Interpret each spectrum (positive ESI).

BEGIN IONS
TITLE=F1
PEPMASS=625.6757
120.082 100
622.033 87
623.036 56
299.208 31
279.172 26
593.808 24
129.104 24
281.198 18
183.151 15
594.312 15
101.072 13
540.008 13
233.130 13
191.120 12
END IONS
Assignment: Fragments with one fitting formula: 120.082 C8H10N+, 101.072 C4H9N2O+. Retention time: 260 s.

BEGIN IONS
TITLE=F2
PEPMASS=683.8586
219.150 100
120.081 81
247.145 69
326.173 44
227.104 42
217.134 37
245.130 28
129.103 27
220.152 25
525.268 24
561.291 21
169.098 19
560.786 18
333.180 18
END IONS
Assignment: Fragments with one fitting formula: 129.103 C6H13N2O+, 120.081 C8H10N+. Retention time: 269 s.

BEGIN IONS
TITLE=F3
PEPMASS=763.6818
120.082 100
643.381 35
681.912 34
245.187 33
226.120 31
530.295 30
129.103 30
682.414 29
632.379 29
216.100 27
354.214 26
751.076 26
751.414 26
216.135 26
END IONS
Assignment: Fragments with one fitting formula: 129.103 C6H13N2O+, 120.082 C8H10N+. Retention time: 271 s.

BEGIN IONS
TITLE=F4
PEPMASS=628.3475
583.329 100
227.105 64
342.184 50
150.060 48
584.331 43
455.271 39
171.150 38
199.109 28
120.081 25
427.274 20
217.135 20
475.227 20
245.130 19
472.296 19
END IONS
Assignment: Neutral losses: CH3NO to 583.329. Fragments with one fitting formula: 120.081 C8H10N+. Retention time: 281 s.

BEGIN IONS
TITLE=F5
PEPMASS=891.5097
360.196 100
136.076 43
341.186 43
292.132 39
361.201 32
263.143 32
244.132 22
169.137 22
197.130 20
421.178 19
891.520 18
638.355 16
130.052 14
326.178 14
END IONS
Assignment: Not annotated. Retention time: 287 s.

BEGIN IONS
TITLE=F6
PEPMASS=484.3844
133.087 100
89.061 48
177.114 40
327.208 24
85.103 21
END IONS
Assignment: Tentatively OCCOCCOCCOCCCCCCCCCCCCOCCOCCOCCO or a related isomer (C24H50O8, [M+NH4]+). Class: Organooxygen compounds. Confidence 0.51. Retention time: 424 s.
Fragment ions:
  133.087 = C6H13O3+
  89.061 = C4H9O2+
Structure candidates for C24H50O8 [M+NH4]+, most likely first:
  CCCCCCCCCCOCCOCCOCCOCCOCCOCCOCCO 0.30
  OCCOCCOCCOCCCCCCCCCCCCOCCOCCOCCO 0.06
  other 0.64

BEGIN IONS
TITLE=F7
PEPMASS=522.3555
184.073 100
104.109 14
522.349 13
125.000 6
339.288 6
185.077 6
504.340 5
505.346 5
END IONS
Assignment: The ion is C26H53NO7P+. Class: Glycerophospholipids. This scan alone may not settle the call. Confidence 0.95. Retention time: 430 s.
Fragment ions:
  184.073 = C5H15NO4P+
  125.000 = C2H6O4P+

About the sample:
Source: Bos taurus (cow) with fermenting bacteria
MS platform: maXis
Preparation in this study: Ethanol-water extraction (FoodOmics protocol); C18 reverse-phase UHPLC, Bruker maXis Impact HD, ESI positive, MS and MS/MS; sulfadimethoxine internal standard.
Material: yogurt
Extract: ethanol-water (19:1)
Brand: Sun Valley Dairy
Method: C18 reverse phase, positive ESI, maXis Impact
Title: Sytem wide MS class 2018 Food group 4 milk yogurt
Accession: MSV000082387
